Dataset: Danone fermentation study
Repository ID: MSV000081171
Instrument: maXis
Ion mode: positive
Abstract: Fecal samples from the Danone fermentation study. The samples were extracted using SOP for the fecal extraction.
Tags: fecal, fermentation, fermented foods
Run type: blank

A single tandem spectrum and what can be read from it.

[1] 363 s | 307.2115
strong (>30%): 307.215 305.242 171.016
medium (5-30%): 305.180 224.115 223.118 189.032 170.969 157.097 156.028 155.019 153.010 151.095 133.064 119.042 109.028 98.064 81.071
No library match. No confident formula.
